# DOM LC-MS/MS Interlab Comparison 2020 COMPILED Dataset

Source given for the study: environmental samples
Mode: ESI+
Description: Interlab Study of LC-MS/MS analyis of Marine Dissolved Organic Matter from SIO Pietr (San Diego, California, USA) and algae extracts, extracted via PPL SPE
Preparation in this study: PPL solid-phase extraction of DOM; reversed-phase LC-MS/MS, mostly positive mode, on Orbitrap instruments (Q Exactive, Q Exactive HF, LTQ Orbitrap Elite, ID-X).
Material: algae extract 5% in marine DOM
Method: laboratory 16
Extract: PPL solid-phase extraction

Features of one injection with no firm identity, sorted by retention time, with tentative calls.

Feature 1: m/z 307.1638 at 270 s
138.0905 39 C8H12NO+
147.0910 63 C9H11N2+
157.1003 40 C12H13+
159.0797 49 C11H11O+
161.0949 36 C11H13O+
173.0952 63 C12H13O+
187.0745 45 C12H11O2+
187.1099 37
201.0890 73
215.1041 59
219.0974 34
229.0855 35 C14H13O3+ (C2H10N2O lost)
243.0979 49
247.0973 36
247.1417 39
261.1126 70
262.1422 35 C15H20NO3+ (CH3NO lost)
275.1012 94
275.1376 190 C15H19N2O3+ (CH4O lost)
289.1112 82
289.1525 290 C16H21N2O3+ (H2O lost)
307.1638 999 C16H23N2O4+ precursor
Annotation: Ion formula C16H23N2O4+; adduct and structure open. A better scan would help confirm this. Estimated probability 0.95.

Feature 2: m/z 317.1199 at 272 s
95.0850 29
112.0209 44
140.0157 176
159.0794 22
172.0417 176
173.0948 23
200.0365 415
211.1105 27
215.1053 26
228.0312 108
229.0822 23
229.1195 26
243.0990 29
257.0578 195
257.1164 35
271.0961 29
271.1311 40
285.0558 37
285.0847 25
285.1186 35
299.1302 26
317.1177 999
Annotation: Tentative composition C12H22NaO8+. This ion alone may not settle the call.

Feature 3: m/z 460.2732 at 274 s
59.0491 203 C3H7O+
87.0437 47 C4H7O2+
89.0592 429 C4H9O2+ (piece *CCOCCO)
117.0540 999 C5H9O3+
133.0852 251 C6H13O3+ (piece *CCOCCOCCO)
161.0800 101 C7H13O4+
177.1111 72 C8H17O4+ (piece *CCOCCOCCOCCO)
443.2440 46
Annotation: [M+NH4]+ of C19H38O11, probably COC(=O)COCCOCCOCCOCCOCCOCCOCCOCCO. Estimated probability 0.73.
Ranked candidates for C19H38O11 [M+NH4]+: COC(=O)COCCOCCOCCOCCOCCOCCOCCOCCO (0.73); O=C(O)CCOCCOCCOCCOCCOCCOCCOCCOCCO (0.05); not listed (0.22)

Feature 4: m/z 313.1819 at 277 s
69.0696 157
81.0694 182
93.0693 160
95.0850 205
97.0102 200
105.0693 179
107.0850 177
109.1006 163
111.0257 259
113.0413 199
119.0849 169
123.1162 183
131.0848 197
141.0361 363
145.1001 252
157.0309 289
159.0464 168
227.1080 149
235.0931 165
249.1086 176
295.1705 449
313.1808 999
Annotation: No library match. Ranked ion formulas (unconfirmed): C17H29O3S+, score 0.89. Assuming C17H29O3S+: assigned ions: 295.1705 C17H27O2S+, 159.0464 C7H11O2S+, 157.0309 C7H9O2S+, 145.1001 C11H13+, 141.0361 C7H9OS+, 131.0848 C10H11+, 123.1162 C9H15+, 119.0849 C9H11+, 113.0413 C6H9S+, 111.0257 C6H7S+, 109.1006 C8H13+, 107.0850 C8H11+, 105.0693 C8H9+, 97.0102 C5H5S+, 95.0850 C7H11+, 93.0693 C7H9+, 81.0694 C6H9+, 69.0696 C5H9+. Mass differences fit H2O to 295.1705.

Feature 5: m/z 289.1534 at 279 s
86.0960 24 C5H12N+
143.0845 25 C11H11+
157.0998 29 C12H13+
169.1000 24 C13H13+
171.1154 25 C13H15+
173.0950 34 C12H13O+
175.0858 311 C10H11N2O+
183.0793 23 C13H11O+
187.0735 24
187.1105 29 C13H15O+
197.0952 25 C14H13O+ (C2H8N2O2 lost)
201.0891 43
215.1055 45 C14H15O2+ (C2H6N2O lost)
229.0856 26 C14H13O3+ (C2H8N2 lost)
229.1217 34 C15H17O2+ (CH4N2O lost)
242.1029 24
243.0985 40
243.1355 36
257.1270 522 C15H17N2O2+ (CH4O lost)
271.1017 25
271.1337 27
289.1528 999 C16H21N2O3+ precursor
Annotation: Ion C16H21N2O3+, likely [M+H]+ of C16H20N2O3; structure open. Estimated probability 0.76.
Ranked candidates for C16H20N2O3 [M+H]+: COC(=O)c1ccc(C)cc1C1=NC(C)(C(C)C)C(=O)N1 (0.06); Imazamethabenz methyl (meta), COC(=O)c1cc(C)ccc1C1=NC(C)(C(C)C)C(=O)N1 (0.04); not listed (0.90)

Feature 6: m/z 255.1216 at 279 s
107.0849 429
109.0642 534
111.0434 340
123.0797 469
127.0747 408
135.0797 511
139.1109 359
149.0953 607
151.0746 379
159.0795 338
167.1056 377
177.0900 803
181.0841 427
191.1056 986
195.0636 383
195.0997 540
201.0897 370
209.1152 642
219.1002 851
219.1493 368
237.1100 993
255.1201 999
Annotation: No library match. No formula scored well. Mass differences fit H2O to 237.1100, 2 H2O to 219.1002, CH2O2 to 209.1152, CH2O2 + H2O to 191.1056. Fragments with one fitting formula: 127.0747 C7H11O2+, 111.0434 C6H7O2+, 109.0642 C7H9O+, 107.0849 C8H11+.

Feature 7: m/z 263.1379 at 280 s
110.0595 31 C6H8NO+
119.0850 24 C9H11+
124.0749 33 C7H10NO+
131.0847 25 C10H11+
143.0849 31 C11H11+
145.1003 25 C11H13+
147.0798 34 C10H11O+
152.0697 117 C8H10NO2+
157.0999 30 C12H13+
159.0795 25 C11H11O+
161.0950 27 C11H13O+
175.0739 39 C11H11O2+ (C3H8N2O lost)
175.1103 33 C12H15O+ (C2H4N2O2 lost)
185.0949 20 C13H13O+ (CH6N2O2 lost)
189.0892 40
203.0679 39
203.1044 54
213.1016 34 C13H13N2O+ (CH6O2 lost)
217.0840 42
217.1198 42
245.1270 74 C14H17N2O2+ (H2O lost)
263.1388 999 C14H19N2O3+ precursor
Annotation: Tentative composition C14H19N2O3+. A better scan would help confirm this. Estimated probability 0.83.

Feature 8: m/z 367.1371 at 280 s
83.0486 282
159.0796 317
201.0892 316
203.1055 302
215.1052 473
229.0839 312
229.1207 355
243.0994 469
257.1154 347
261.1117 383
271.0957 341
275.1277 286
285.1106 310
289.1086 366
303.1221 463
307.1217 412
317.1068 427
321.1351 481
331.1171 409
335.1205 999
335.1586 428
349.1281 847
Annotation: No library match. No formula scored well. Mass differences fit CH2O2 + H2O to 303.1221. Fragments with one fitting formula: 83.0486 C5H7O+.
